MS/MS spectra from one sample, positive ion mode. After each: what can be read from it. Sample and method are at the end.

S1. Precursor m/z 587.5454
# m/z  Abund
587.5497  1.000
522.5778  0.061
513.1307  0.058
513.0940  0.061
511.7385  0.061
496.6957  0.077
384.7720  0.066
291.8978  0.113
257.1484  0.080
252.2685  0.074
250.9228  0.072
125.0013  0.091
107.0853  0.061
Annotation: Ion formula probably C36H72N2NaO2+. Another ion of the same compound would help confirm this. Retention time: 5.2 min.

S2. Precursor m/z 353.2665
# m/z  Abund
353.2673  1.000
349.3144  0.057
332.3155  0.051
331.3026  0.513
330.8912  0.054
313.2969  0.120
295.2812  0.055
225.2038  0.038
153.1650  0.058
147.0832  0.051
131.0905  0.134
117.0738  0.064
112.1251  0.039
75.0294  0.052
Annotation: Ion formula probably C19H38NaO4+. Another ion of the same compound would help confirm this. Retention time: 5.2 min.

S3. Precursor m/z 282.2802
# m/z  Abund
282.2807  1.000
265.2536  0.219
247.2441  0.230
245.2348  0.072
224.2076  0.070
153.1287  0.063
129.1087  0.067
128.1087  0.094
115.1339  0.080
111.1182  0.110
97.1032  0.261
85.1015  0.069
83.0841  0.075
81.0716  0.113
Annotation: Composition C18H36NO+; not identified further. Retention time: 5.2 min.

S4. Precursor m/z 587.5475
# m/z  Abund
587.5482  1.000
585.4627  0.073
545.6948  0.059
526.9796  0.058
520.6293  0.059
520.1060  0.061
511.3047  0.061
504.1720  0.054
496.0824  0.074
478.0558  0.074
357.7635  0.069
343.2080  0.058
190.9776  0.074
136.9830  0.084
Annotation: Composition C36H72N2NaO2+; not identified further. Another ion of the same compound would help confirm this. Retention time: 5.2 min.

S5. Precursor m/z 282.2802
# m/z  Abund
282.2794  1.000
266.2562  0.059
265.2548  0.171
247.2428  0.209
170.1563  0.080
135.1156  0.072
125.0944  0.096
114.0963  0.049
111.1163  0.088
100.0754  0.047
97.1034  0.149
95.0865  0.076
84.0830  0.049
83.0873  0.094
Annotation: C18H36NO+; most likely C18H35NO as [M+H]+. No structure assigned. Retention time: 5.2 min.

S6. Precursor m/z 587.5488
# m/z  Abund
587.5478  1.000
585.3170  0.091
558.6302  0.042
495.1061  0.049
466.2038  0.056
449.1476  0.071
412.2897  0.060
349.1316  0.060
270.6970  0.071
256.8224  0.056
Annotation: Composition C36H72N2NaO2+; not identified further. Another ion of the same compound would help confirm this. Retention time: 5.2 min.

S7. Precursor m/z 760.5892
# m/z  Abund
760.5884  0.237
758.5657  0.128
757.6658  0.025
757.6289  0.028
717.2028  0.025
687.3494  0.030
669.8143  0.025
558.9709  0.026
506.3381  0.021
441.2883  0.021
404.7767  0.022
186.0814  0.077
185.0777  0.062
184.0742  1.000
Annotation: Ion formula probably C42H83NO8P+. Confidence 0.74. Retention time: 5.2 min.

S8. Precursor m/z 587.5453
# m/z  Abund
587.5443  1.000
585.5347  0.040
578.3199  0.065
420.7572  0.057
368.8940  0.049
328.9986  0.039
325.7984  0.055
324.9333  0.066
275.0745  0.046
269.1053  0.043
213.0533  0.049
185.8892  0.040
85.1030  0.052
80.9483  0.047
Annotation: Composition C36H72N2NaO2+; not identified further. Another ion of the same compound would help confirm this. Retention time: 5.3 min.

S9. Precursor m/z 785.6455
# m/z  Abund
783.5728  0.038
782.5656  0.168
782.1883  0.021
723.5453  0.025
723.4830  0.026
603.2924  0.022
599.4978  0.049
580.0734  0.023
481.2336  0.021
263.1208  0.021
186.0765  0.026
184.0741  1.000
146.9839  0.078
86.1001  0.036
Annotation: C45H90N2O6P+; most likely C45H89N2O6P as [M+H]+. No structure assigned. A better scan would help confirm this. Confidence 0.89. Retention time: 5.4 min.

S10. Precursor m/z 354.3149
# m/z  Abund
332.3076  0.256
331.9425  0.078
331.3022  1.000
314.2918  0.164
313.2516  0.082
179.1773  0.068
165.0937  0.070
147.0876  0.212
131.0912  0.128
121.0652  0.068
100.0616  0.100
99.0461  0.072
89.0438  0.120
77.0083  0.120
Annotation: Ion formula probably C23H41NNa+. Another ion of the same compound would help confirm this. Some main peaks are unassigned, so the spectrum may be mixed. Retention time: 5.4 min.

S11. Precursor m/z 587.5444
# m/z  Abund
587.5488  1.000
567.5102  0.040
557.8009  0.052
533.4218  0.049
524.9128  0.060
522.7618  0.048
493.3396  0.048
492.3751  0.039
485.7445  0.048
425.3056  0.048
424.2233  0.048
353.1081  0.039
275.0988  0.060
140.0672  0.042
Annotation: Composition C36H72N2NaO2+; not identified further. Another ion of the same compound would help confirm this. Retention time: 5.4 min.

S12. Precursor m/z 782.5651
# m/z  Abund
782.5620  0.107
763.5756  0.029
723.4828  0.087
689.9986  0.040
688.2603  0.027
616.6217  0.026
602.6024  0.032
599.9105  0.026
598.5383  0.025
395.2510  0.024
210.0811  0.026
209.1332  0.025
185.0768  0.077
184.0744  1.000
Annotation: Ion formula probably C42H82NNaO8P+. Confidence 0.69. Retention time: 5.4 min.

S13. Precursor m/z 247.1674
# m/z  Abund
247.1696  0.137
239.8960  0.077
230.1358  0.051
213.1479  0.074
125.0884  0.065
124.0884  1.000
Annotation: Ion formula probably C12H19N6+. A better scan would help confirm this. Retention time: 5.4 min.

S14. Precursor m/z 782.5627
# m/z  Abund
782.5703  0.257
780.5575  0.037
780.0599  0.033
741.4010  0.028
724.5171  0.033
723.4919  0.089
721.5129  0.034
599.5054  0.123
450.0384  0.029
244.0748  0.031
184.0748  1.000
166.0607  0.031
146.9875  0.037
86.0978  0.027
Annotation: Ion formula probably C42H82NNaO8P+. Likely class: Glycerophospholipids. Confidence 0.87. Retention time: 5.4 min.

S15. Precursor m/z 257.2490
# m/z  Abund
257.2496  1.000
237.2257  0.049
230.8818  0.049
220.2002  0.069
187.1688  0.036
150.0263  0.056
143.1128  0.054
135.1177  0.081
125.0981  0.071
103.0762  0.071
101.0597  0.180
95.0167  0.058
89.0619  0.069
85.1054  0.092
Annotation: By mass alone: 103.0762 C5H11O2+. Retention time: 5.4 min.

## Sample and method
Mass spectrometer: maXis
Sample metadata: run type: blank
Data set: DrugMetabolism
